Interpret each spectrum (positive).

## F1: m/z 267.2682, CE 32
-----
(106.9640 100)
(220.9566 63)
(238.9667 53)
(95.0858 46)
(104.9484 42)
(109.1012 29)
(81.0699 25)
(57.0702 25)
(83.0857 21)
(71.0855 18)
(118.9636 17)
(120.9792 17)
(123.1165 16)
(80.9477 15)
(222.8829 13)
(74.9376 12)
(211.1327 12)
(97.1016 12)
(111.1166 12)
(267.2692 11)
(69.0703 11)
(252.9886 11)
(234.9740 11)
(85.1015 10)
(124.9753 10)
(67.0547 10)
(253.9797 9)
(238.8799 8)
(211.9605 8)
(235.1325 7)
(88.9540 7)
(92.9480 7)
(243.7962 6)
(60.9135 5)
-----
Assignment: Ion formula probably C18H35O+. Some main peaks are unassigned, so the spectrum may be mixed. The spectrum may be mixed. RT 16.3 min.

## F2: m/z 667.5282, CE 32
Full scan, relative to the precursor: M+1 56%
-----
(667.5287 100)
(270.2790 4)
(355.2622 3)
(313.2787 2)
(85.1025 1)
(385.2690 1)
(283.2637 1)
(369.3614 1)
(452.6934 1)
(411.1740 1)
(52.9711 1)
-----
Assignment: Ion formula C41H72NaO5+; adduct and structure open. A better scan would help confirm this. RT 16.3 min.

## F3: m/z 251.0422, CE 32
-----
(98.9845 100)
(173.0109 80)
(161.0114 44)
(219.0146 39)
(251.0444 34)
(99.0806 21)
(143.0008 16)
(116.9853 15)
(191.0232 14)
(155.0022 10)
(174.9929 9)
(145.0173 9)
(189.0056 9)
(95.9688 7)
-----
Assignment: Reads as metal adduct ion. The spectrum may be mixed. RT 16.3 min.

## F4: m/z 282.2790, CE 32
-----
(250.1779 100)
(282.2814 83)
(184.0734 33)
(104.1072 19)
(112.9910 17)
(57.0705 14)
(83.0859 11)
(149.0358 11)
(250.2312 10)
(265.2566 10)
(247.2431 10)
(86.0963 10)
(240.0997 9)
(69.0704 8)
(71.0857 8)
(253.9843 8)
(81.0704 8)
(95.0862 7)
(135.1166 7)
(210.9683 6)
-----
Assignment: Fragments with one fitting formula: 104.1072 C5H14NO+, 86.0963 C5H12N+, 83.0859 C6H11+, 81.0704 C6H9+, 71.0857 C5H11+, 69.0704 C5H9+, 57.0705 C4H9+. The spectrum may be mixed. RT 16.3 min.

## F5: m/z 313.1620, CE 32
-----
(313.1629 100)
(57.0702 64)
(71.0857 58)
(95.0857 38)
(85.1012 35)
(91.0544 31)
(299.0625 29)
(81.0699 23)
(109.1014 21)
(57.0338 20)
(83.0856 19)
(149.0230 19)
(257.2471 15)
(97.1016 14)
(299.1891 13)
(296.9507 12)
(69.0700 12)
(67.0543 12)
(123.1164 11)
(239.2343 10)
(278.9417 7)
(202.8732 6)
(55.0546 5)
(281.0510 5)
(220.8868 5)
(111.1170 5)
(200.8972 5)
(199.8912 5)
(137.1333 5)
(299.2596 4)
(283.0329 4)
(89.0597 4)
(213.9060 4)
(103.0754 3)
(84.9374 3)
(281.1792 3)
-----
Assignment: Ion formula probably C14H26NaO6+. This spectrum alone may not be enough to confirm it. The spectrum may be mixed. RT 16.3 min.
Annotated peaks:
m/z 55.0546 C4H7+
m/z 57.0338 C3H5O+
m/z 57.0702 C4H9+
m/z 67.0543 C5H7+
m/z 69.0700 C5H9+
m/z 71.0857 C5H11+
m/z 81.0699 C6H9+
m/z 83.0856 C6H11+
m/z 85.1012 C6H13+
m/z 89.0597 C4H9O2+
m/z 91.0544 C7H7+
m/z 95.0857 C7H11+
m/z 97.1016 C7H13+
m/z 103.0754 C5H11O2+
m/z 109.1014 C8H13+
m/z 111.1170 C8H15+
m/z 123.1164 C9H15+
m/z 137.1333 C10H17+
m/z 313.1629 C14H26NaO6+ precursor

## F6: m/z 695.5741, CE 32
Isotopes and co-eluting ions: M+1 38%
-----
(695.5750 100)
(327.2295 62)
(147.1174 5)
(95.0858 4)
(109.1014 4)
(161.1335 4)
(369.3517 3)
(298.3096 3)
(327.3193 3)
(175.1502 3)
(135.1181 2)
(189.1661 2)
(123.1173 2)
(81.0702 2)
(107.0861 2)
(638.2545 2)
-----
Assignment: Likely the lipid CE 20:4 (C47H76O2, [M+Na]+). RT 16.3 min.
Annotated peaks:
m/z 95.0858 C7H11+
m/z 109.1014 C8H13+
m/z 147.1174 C11H15+
m/z 161.1335 C12H17+
m/z 327.2295 C20H32NaO2+
m/z 369.3517 C27H45+
m/z 695.5750 C47H76NaO2+ precursor

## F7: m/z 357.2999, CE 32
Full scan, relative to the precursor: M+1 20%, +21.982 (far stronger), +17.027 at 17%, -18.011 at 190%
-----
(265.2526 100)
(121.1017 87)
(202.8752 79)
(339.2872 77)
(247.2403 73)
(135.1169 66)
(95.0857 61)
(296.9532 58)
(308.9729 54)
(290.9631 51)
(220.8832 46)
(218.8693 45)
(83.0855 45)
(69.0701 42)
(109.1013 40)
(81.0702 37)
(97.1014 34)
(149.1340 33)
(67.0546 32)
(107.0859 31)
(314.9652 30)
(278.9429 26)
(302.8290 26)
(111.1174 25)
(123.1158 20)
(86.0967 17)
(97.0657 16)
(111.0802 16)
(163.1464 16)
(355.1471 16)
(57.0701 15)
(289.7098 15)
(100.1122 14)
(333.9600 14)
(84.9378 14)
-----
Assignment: Fragments with one fitting formula: 135.1169 C10H15+, 121.1017 C9H13+, 111.1174 C8H15+, 111.0802 C7H11O+, 109.1013 C8H13+, 107.0859 C8H11+, 100.1122 C6H14N+, 97.1014 C7H13+, 95.0857 C7H11+, 86.0967 C5H12N+, 83.0855 C6H11+, 81.0702 C6H9+, 69.0701 C5H9+, 67.0546 C5H7+, 57.0701 C4H9+. RT 16.3 min.

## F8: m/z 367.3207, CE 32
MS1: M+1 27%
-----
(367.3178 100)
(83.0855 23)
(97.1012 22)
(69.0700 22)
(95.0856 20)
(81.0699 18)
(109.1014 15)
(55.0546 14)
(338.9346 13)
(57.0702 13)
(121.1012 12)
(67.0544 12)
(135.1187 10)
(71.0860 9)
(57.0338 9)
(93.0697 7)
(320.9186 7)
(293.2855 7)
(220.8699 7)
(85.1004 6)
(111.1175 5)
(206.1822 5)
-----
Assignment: Ranked ion formulas (unconfirmed): C23H43O3+ (72% of fragment height). Under C23H43O3+: assigned ions: 121.1012 C9H13+, 111.1175 C8H15+, 109.1014 C8H13+, 97.1012 C7H13+, 95.0856 C7H11+, 93.0697 C7H9+, 85.1004 C6H13+, 83.0855 C6H11+, 81.0699 C6H9+, 71.0860 C5H11+, 69.0700 C5H9+, 67.0544 C5H7+, 57.0702 C4H9+, 57.0338 C3H5O+, 55.0546 C4H7+. RT 16.3 min.

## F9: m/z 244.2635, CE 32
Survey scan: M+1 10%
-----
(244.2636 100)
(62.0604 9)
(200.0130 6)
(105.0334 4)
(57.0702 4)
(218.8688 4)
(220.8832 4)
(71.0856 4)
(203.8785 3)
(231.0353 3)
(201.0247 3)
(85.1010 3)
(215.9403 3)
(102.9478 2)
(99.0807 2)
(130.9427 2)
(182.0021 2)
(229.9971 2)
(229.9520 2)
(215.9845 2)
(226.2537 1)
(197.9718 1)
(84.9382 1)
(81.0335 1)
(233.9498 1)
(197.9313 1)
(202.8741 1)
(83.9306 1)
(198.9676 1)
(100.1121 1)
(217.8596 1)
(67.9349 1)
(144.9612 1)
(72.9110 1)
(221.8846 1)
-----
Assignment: C15H34NO+; most likely C15H33NO as [M+H]+. No structure assigned. RT 16.3 min.

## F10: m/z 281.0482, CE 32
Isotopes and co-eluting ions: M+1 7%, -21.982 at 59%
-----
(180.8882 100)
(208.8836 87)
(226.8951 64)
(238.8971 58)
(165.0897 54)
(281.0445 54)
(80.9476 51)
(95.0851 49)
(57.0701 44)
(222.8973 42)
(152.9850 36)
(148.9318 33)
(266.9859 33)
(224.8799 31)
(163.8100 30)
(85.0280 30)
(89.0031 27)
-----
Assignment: Reads as inorganic or metal-containing ion. RT 16.3 min.

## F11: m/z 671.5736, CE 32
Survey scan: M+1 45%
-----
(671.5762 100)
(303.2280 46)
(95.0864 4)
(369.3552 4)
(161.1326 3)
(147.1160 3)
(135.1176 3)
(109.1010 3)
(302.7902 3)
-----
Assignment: Fragments with one fitting formula: 161.1326 C12H17+, 109.1010 C8H13+. RT 16.3 min.

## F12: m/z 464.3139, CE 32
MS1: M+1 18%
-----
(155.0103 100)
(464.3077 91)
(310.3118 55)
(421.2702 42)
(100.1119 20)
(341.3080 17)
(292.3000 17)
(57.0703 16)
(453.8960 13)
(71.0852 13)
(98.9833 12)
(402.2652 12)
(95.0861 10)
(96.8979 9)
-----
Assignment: Ranked ion formulas (unconfirmed): C23H47NO6P+ (71% of fragment height). If right, neutral C23H46NO6P, [M+H]+. Under C23H47NO6P+: peaks explained: 421.2702 C21H42O6P+, 310.3118 C20H40NO+, 292.3000 C20H38N+, 155.0103 C3H8O5P+, 100.1119 C6H14N+, 98.9833 H4O4P+, 95.0861 C7H11+, 71.0852 C5H11+, 57.0703 C4H9+. RT 16.3 min.

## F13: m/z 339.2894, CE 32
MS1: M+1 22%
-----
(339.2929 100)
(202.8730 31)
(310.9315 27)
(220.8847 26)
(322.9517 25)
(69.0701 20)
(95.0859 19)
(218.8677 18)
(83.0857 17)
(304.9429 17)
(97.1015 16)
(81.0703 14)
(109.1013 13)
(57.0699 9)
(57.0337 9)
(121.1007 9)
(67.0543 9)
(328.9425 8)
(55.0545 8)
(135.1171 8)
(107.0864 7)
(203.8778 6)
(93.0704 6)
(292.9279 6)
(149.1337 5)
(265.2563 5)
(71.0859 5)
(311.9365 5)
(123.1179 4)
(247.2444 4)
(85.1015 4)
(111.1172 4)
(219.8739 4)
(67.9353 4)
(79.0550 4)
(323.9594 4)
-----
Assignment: Fragments with one fitting formula: 135.1171 C10H15+, 121.1007 C9H13+, 111.1172 C8H15+, 109.1013 C8H13+, 97.1015 C7H13+, 95.0859 C7H11+, 93.0704 C7H9+, 85.1015 C6H13+, 83.0857 C6H11+, 81.0703 C6H9+, 71.0859 C5H11+, 69.0701 C5H9+, 67.0543 C5H7+, 57.0699 C4H9+, 57.0337 C3H5O+, 55.0545 C4H7+. RT 16.3 min.

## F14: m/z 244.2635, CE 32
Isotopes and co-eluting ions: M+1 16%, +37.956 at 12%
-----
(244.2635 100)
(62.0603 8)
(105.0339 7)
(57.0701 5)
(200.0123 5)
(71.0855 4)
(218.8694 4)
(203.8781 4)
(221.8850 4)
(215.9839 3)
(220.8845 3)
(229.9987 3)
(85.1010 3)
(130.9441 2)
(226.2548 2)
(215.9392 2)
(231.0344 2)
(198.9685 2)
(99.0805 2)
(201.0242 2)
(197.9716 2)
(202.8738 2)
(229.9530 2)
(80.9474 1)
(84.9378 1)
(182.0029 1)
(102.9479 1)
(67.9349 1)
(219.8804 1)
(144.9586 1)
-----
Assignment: C15H34NO+; most likely C15H33NO as [M+H]+. No structure assigned. RT 16.3 min.

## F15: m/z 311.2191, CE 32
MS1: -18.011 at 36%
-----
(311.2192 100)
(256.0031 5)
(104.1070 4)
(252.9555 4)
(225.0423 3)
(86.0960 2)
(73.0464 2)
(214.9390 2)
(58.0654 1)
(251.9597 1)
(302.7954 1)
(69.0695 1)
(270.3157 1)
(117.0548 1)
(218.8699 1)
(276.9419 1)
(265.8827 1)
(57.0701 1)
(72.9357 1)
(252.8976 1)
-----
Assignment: Reads as siloxane background ion. A better scan would help confirm this. RT 16.3 min.

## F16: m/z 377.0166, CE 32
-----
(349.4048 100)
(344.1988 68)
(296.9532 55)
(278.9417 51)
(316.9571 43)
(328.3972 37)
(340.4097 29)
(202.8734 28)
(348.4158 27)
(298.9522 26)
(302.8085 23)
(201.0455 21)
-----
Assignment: Reads as inorganic or metal-containing ion. A better scan would help confirm this. RT 16.3 min.

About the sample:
Mass spectrometer: Thermo Q Exactive HF-X Orbitrap
This injection: run type: pooled QC; chromatography: Reversed phase; Acquity UPLC HSS T3 C18 (100 x 2.1mm, 1.8um); material: Seminal plasma
Data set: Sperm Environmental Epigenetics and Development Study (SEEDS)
